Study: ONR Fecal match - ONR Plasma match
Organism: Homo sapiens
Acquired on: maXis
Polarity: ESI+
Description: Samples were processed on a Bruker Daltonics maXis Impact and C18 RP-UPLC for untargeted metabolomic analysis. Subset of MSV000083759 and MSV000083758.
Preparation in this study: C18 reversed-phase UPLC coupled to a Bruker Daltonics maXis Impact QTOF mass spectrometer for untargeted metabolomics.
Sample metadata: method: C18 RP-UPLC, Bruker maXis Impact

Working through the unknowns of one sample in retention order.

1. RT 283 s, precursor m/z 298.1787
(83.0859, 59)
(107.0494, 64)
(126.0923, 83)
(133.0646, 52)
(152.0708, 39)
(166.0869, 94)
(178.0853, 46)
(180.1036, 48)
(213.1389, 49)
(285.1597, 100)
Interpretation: By mass alone: 83.0859 C6H11+. Formula: undetermined. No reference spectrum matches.

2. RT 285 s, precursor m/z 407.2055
(206.0440, 6)
(233.1151, 8) "C12H18NaO3+"
(251.1265, 100)
(252.1294, 7)
(265.1445, 6)
(293.1378, 15)
(389.1948, 10) "C20H30NaO6+ loss of H2O"
(405.1909, 33)
(405.2247, 25)
(407.2057, 83) "precursor"
Interpretation: Best ion formula, uncertain: C20H32NaO7+. (p = 0.69)

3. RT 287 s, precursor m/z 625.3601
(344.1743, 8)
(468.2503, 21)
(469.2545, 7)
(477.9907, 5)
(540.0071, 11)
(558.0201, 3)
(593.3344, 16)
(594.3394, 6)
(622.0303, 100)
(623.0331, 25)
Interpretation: The ion is C34H49N4O7+. This scan alone may not settle the call. Much of the strong signal is not assigned to this ion.

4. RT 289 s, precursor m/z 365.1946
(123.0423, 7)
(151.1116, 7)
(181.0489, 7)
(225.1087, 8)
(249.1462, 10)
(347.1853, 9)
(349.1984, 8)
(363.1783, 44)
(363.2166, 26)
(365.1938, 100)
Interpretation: Best ion formula, uncertain: C20H29O6+. The call may need more than this one scan.

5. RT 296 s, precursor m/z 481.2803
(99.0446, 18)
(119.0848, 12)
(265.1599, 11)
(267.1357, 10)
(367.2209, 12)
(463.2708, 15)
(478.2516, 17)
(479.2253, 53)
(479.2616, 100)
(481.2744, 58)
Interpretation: Losses from the precursor: H2O to 463.2708. Formula: undetermined. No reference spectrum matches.

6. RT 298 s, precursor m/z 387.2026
(83.0852, 100) "C6H11+"
(97.1015, 75) "C7H13+"
(107.0871, 65) "C8H11+"
(111.0813, 59) "C7H11O+"
(125.0604, 76) "C7H9O2+"
(125.0967, 60) "C8H13O+"
(143.0720, 58) "C7H11O3+"
(147.1195, 60)
(171.1005, 63) "C9H15O3+"
(231.1221, 66) "C11H19O5+"
Interpretation: Best ion formula, uncertain: C19H31O8+. This scan alone may not settle the call. (p = 0.81)

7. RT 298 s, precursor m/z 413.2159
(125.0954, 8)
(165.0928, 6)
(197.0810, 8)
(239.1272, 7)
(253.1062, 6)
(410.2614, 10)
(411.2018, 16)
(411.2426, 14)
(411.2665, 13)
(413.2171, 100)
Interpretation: Formula: undetermined. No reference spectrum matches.

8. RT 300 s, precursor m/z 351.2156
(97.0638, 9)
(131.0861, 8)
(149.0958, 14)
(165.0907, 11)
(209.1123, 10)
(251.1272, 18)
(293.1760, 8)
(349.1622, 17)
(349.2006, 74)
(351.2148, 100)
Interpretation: Formula candidates: C20H31O5+ 0.26. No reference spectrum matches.
